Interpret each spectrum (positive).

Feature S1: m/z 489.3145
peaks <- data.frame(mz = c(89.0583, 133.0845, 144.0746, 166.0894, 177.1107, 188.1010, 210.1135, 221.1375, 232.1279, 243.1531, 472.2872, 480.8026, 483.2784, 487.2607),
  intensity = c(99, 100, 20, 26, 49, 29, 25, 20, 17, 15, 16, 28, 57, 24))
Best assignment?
Losses from the precursor: NH3 to 472.2872. Fragments with one fitting formula: 89.0583 C4H9O2+. Often a marker: 89.0583 (polyethylene glycol unit); isomers are possible. No confident formula. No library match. Elutes at 216 s.

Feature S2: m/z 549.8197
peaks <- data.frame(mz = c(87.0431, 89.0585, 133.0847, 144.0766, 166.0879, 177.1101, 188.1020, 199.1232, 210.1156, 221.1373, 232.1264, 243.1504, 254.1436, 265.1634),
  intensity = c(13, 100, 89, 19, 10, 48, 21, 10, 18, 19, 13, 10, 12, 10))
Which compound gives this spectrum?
Fragments with one fitting formula: 89.0585 C4H9O2+, 87.0431 C4H7O2+. Often a marker: 89.0585 (polyethylene glycol unit); isomers are possible. No confident formula. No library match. Elutes at 223 s.

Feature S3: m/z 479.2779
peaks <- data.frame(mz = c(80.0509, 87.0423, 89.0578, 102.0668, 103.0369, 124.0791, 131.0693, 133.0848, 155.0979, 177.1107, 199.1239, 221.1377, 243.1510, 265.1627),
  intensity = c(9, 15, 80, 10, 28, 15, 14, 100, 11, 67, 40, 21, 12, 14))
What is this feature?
Fragments with one fitting formula: 103.0369 C4H7O3+, 89.0578 C4H9O2+, 87.0423 C4H7O2+. Often a marker: 89.0578 (polyethylene glycol unit); isomers are possible. Tentative formulas, best first: C23H44O8P+ (86% of fragment height). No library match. Elutes at 218 s.

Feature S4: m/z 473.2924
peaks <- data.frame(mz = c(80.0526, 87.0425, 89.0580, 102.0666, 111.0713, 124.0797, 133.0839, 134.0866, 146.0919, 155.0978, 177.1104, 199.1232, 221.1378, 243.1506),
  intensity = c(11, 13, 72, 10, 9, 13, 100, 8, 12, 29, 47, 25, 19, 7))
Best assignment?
Fragments with one fitting formula: 89.0580 C4H9O2+, 87.0425 C4H7O2+. Often a marker: 89.0580 (polyethylene glycol unit); isomers are possible. No confident formula. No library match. Elutes at 217 s.

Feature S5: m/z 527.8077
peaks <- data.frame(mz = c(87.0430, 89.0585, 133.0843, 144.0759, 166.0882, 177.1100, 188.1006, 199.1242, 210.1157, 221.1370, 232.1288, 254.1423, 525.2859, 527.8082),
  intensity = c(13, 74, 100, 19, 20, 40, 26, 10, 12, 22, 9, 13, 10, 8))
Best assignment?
Fragments with one fitting formula: 89.0585 C4H9O2+, 87.0430 C4H7O2+. Often a marker: 89.0585 (polyethylene glycol unit); isomers are possible. No confident formula. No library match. Elutes at 222 s.

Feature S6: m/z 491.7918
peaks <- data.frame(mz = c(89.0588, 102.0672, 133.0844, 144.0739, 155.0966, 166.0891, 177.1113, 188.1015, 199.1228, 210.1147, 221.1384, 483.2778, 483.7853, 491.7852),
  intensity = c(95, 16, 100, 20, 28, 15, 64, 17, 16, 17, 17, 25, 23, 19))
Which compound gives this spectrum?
Fragments with one fitting formula: 89.0588 C4H9O2+. Often a marker: 89.0588 (polyethylene glycol unit); isomers are possible. No confident formula. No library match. Elutes at 218 s.

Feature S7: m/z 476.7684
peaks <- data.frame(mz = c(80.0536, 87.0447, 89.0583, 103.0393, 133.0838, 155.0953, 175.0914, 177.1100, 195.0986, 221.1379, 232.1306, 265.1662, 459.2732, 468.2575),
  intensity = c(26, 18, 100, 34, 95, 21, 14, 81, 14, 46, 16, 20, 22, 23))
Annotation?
Fragments with one fitting formula: 89.0583 C4H9O2+, 87.0447 C4H7O2+. Often a marker: 89.0583 (polyethylene glycol unit); isomers are possible. No confident formula. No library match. Elutes at 216 s.

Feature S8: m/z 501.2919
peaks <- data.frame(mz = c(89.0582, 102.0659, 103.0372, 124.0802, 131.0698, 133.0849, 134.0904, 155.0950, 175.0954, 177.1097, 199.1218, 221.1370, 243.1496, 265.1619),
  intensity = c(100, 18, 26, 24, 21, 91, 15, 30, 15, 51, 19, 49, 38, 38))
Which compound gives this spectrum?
Tentative composition C22H45O12+. A better scan would help confirm this. Elutes at 221 s.
Annotated peaks: 265.1619 C12H25O6+; 221.1370 C10H21O5+; 177.1097 C8H17O4+; 175.0954 C8H15O4+; 133.0849 C6H13O3+; 131.0698 C6H11O3+; 103.0372 C4H7O3+; 89.0582 C4H9O2+

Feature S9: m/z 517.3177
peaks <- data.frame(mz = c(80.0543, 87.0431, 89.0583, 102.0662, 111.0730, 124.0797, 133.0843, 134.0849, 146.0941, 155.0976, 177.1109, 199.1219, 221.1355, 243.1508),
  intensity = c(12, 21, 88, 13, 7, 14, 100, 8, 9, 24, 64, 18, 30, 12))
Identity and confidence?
Fragments with one fitting formula: 89.0583 C4H9O2+, 87.0431 C4H7O2+. Often a marker: 89.0583 (polyethylene glycol unit); isomers are possible. No confident formula. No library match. Elutes at 222 s.

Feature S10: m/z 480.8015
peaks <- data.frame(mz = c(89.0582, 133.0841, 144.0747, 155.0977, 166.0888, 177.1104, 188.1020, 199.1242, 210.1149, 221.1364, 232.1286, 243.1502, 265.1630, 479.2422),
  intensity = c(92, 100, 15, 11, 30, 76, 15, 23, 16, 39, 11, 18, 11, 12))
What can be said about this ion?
Fragments with one fitting formula: 89.0582 C4H9O2+. Often a marker: 89.0582 (polyethylene glycol unit); isomers are possible. No confident formula. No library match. Elutes at 217 s.

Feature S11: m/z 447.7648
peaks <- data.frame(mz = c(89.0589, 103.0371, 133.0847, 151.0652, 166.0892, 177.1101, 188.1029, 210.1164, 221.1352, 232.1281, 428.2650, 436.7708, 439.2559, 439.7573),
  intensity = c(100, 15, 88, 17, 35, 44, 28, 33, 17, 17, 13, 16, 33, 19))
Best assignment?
Fragments with one fitting formula: 103.0371 C4H7O3+, 89.0589 C4H9O2+. Often a marker: 89.0589 (polyethylene glycol unit); isomers are possible. No confident formula. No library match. Elutes at 212 s.

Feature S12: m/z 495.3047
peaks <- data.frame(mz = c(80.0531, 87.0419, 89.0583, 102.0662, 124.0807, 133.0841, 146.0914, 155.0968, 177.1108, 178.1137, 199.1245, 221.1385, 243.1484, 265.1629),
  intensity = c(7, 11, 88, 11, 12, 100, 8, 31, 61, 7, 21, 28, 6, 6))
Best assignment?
Fragments with one fitting formula: 89.0583 C4H9O2+, 87.0419 C4H7O2+. Often a marker: 89.0583 (polyethylene glycol unit); isomers are possible. No confident formula. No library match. Elutes at 219 s.

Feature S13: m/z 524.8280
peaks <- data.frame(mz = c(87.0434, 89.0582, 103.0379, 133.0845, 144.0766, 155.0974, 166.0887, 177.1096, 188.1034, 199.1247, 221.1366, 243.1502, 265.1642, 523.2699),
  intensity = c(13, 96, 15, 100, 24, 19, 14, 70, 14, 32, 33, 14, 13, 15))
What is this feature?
Fragments with one fitting formula: 103.0379 C4H7O3+, 89.0582 C4H9O2+, 87.0434 C4H7O2+. Often a marker: 89.0582 (polyethylene glycol unit); isomers are possible. No confident formula. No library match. Elutes at 222 s.

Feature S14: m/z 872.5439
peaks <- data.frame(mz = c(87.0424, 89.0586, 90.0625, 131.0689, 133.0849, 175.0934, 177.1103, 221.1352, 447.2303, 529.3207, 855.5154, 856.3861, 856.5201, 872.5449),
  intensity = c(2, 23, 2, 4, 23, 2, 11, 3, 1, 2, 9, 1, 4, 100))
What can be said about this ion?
[M+NH4]+ of C38H78O20; best candidate, uncertain: OCCOCCOCCOCCOCCOCCOCCOCCOCCOCCOCCOCCOCCOCCOCCOCCOCCOCCOCCO. Class: Organooxygen compounds. Elutes at 211 s.
Structure candidates for C38H78O20 [M+NH4]+, most likely first: 0.67 OCCOCCOCCOCCOCCOCCOCCOCCOCCOCCOCCOCCOCCOCCOCCOCCOCCOCCOCCO; 0.33 something else
Annotated peaks: 872.5449 C38H82NO20+ (precursor); 855.5154 C38H79O20+; 221.1352 C10H21O5+; 177.1103 C8H17O4+; 175.0934 C8H15O4+; 133.0849 C6H13O3+; 131.0689 C6H11O3+; 89.0586 C4H9O2+; 87.0424 C4H7O2+

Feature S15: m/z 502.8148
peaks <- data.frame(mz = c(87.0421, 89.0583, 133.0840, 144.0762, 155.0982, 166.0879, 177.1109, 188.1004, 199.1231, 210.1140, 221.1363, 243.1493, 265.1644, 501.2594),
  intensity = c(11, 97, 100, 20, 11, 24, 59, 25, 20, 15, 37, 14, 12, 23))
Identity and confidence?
Fragments with one fitting formula: 89.0583 C4H9O2+, 87.0421 C4H7O2+. Often a marker: 89.0583 (polyethylene glycol unit); isomers are possible. No confident formula. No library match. Elutes at 219 s.

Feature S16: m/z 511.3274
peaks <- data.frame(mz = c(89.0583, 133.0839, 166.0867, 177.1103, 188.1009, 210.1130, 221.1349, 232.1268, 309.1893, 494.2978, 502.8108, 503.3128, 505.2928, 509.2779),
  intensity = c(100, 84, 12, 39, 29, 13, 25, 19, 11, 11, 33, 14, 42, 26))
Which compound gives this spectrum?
Tentative composition C28H47O8+. A better scan would help confirm this. Elutes at 220 s.
Annotated peaks: 309.1893 C14H29O7+; 221.1349 C10H21O5+

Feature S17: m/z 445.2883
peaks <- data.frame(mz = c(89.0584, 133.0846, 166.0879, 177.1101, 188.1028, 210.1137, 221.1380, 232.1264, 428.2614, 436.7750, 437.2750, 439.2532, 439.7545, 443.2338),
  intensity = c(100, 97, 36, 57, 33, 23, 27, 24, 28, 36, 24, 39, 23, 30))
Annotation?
Losses from the precursor: NH3 to 428.2614. Fragments with one fitting formula: 89.0584 C4H9O2+. Often a marker: 89.0584 (polyethylene glycol unit); isomers are possible. No confident formula. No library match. Elutes at 211 s.

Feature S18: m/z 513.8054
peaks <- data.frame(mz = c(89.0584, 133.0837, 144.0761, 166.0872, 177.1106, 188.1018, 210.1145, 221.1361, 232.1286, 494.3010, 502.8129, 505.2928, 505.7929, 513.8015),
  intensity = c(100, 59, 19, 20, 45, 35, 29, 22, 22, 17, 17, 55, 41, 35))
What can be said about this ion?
Fragments with one fitting formula: 89.0584 C4H9O2+. Often a marker: 89.0584 (polyethylene glycol unit); isomers are possible. No confident formula. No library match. Elutes at 219 s.

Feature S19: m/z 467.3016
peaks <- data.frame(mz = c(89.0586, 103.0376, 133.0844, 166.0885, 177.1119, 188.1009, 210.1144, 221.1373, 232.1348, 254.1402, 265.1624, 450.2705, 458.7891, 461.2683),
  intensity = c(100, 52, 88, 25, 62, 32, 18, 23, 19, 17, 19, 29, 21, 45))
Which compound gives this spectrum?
Tentative composition C26H43O7+. A better scan would help confirm this. Elutes at 215 s.
Annotated peaks: 265.1624 C12H25O6+; 103.0376 C4H7O3+

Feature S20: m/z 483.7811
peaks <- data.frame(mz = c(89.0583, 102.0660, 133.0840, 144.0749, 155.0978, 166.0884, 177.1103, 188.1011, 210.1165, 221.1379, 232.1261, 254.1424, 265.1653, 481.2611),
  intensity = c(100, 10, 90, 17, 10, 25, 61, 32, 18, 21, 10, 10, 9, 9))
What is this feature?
Fragments with one fitting formula: 89.0583 C4H9O2+. Often a marker: 89.0583 (polyethylene glycol unit); isomers are possible. No confident formula. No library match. Elutes at 216 s.

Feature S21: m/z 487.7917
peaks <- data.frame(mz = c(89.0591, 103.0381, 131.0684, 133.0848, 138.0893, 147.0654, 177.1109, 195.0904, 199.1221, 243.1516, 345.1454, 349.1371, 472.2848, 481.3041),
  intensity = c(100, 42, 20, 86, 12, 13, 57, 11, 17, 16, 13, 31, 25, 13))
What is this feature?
Fragments with one fitting formula: 103.0381 C4H7O3+, 89.0591 C4H9O2+. Often a marker: 89.0591 (polyethylene glycol unit); isomers are possible. No confident formula. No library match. Elutes at 218 s.

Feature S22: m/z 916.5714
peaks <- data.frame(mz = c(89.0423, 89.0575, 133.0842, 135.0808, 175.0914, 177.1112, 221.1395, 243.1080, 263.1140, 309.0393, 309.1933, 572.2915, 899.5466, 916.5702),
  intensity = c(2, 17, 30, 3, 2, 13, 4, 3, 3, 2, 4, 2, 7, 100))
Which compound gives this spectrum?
[M+NH4]+ of C40H82O21; best candidate, uncertain: OCCOCCOCCOCCOCCOCCOCCOCCOCCOCCOCCOCCOCCOCCOCCOCCOCCOCCOCCOCCO. Elutes at 214 s.
Structure candidates for C40H82O21 [M+NH4]+, most likely first: 0.68 OCCOCCOCCOCCOCCOCCOCCOCCOCCOCCOCCOCCOCCOCCOCCOCCOCCOCCOCCOCCO; 0.32 something else
Annotated peaks: 916.5702 C40H86NO21+ (precursor); 177.1112 C8H17O4+; 135.0808 C9H11O+; 133.0842 C6H13O3+; 89.0575 C4H9O2+

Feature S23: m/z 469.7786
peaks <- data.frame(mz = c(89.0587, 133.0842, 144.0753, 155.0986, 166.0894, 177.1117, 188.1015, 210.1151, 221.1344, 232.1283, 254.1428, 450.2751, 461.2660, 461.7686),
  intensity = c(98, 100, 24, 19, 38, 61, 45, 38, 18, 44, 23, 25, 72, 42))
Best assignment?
Fragments with one fitting formula: 89.0587 C4H9O2+. Often a marker: 89.0587 (polyethylene glycol unit); isomers are possible. No confident formula. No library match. Elutes at 213 s.

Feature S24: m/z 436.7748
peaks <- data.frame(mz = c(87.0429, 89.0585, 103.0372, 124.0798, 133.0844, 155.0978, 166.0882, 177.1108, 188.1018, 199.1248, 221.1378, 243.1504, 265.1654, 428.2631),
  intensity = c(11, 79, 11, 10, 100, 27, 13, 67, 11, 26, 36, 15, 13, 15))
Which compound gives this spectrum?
Fragments with one fitting formula: 103.0372 C4H7O3+, 89.0585 C4H9O2+, 87.0429 C4H7O2+. Often a marker: 89.0585 (polyethylene glycol unit); isomers are possible. No confident formula. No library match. Elutes at 212 s.

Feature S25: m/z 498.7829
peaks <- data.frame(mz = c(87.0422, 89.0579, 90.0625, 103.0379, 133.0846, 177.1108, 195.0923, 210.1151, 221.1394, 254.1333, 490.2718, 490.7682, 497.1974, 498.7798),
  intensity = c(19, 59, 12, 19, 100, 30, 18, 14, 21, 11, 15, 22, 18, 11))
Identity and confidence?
Fragments with one fitting formula: 103.0379 C4H7O3+, 89.0579 C4H9O2+, 87.0422 C4H7O2+. Often a marker: 89.0579 (polyethylene glycol unit); isomers are possible. No confident formula. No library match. Elutes at 218 s.

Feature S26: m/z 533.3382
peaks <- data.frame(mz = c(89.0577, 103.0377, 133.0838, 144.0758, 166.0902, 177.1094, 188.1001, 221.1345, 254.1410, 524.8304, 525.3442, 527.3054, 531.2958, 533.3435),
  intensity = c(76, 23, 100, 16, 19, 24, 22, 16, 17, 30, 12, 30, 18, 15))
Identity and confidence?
Fragments with one fitting formula: 103.0377 C4H7O3+, 89.0577 C4H9O2+. Often a marker: 89.0577 (polyethylene glycol unit); isomers are possible. No confident formula. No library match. Elutes at 222 s.

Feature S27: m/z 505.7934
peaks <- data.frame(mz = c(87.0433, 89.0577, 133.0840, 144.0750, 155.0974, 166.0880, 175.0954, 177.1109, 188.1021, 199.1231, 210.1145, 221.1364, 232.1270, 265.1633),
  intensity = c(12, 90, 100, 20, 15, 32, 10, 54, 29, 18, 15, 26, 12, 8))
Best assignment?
Fragments with one fitting formula: 89.0577 C4H9O2+, 87.0433 C4H7O2+. Often a marker: 89.0577 (polyethylene glycol unit); isomers are possible. No confident formula. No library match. Elutes at 219 s.

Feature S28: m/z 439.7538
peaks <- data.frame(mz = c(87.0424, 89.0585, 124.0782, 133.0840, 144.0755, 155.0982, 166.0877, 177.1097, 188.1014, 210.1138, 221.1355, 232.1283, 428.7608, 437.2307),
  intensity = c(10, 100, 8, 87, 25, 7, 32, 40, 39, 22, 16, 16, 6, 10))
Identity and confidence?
Fragments with one fitting formula: 89.0585 C4H9O2+, 87.0424 C4H7O2+. Often a marker: 89.0585 (polyethylene glycol unit); isomers are possible. No confident formula. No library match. Elutes at 211 s.

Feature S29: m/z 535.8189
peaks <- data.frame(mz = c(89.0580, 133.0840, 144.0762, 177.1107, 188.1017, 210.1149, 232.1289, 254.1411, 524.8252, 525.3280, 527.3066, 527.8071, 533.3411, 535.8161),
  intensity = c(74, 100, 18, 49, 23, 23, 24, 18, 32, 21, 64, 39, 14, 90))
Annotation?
Fragments with one fitting formula: 89.0580 C4H9O2+. Often a marker: 89.0580 (polyethylene glycol unit); isomers are possible. No confident formula. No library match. Elutes at 220 s.

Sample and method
Sample origin: Homo sapiens
MS platform: maXis
Study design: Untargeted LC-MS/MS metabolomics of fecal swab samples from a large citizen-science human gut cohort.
Material: feces
Extract: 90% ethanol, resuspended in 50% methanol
Clinical group: healthy
Study: AmericanGut3K dataset
